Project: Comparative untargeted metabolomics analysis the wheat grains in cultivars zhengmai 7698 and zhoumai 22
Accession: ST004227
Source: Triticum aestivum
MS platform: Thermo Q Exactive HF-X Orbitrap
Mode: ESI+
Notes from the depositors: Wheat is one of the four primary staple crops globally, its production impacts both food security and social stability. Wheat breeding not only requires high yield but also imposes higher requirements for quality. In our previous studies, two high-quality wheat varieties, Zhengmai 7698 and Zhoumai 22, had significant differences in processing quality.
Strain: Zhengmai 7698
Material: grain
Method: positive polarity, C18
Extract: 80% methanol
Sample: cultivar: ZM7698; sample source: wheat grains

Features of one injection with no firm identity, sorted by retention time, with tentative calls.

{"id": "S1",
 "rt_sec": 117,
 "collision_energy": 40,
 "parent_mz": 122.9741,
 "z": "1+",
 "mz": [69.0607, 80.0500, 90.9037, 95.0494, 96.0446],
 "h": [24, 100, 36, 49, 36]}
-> Unassigned. The spectrum may be mixed.

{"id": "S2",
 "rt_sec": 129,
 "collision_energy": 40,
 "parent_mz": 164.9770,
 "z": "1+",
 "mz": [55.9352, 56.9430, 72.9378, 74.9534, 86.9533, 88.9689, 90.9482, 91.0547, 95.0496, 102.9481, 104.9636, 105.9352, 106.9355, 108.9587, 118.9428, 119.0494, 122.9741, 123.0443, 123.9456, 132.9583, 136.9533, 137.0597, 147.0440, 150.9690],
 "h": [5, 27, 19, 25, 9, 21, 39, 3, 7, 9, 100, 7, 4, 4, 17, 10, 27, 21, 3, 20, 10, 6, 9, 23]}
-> Likely inorganic or metal-containing ion. Confidence 0.80. The spectrum may be mixed.

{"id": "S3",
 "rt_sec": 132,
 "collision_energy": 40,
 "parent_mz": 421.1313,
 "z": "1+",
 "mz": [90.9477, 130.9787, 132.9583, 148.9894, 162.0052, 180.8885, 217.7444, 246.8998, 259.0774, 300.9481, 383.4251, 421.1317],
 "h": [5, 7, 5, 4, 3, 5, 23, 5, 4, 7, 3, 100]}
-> Ion formula probably C15H26NaO12+. Possibly formed in the source.

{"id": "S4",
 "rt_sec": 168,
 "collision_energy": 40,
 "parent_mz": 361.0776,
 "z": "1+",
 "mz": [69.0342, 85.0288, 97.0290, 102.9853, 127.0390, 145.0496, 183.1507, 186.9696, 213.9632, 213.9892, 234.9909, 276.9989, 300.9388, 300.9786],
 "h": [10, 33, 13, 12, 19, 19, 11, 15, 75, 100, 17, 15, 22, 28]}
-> Small ions: 97.0290 C5H5O2+, 85.0288 C4H5O2+, 69.0342 C4H5O+.

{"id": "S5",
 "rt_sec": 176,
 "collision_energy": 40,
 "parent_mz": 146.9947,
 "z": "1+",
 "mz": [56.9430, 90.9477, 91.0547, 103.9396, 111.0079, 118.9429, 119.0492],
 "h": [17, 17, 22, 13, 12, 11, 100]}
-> Unknown. The spectrum may be mixed.

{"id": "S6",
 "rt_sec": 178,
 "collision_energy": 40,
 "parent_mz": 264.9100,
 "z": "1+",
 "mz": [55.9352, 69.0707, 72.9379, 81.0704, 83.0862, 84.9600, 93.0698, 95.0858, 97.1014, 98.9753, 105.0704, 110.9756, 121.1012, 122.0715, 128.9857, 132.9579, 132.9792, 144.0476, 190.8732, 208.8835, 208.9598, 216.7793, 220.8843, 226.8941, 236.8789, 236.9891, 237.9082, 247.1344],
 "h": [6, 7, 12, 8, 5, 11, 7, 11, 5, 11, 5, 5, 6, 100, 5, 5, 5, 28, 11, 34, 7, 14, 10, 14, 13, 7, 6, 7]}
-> Not annotated. The spectrum may be mixed.

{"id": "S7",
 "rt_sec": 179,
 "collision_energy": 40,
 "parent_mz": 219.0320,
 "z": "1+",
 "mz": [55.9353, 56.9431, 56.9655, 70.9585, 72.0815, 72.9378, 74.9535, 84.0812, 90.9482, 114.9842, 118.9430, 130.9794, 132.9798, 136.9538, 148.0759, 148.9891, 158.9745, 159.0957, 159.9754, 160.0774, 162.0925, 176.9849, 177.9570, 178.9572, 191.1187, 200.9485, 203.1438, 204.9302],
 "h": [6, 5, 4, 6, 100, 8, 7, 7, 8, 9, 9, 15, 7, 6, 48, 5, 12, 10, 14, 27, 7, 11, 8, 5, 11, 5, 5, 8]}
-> Not annotated. The spectrum may be mixed.

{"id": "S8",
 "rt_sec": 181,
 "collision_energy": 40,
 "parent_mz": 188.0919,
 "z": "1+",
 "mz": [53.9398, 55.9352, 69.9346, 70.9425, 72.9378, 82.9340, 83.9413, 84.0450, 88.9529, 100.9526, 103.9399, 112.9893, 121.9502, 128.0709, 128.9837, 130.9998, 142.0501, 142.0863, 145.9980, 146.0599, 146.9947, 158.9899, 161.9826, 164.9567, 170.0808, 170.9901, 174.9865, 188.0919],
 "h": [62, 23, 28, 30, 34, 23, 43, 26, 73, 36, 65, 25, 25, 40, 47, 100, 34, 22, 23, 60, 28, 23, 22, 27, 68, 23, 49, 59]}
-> Ion formula probably C8H14NO4+. Much of the strong signal is not assigned to this ion. The spectrum may be mixed.
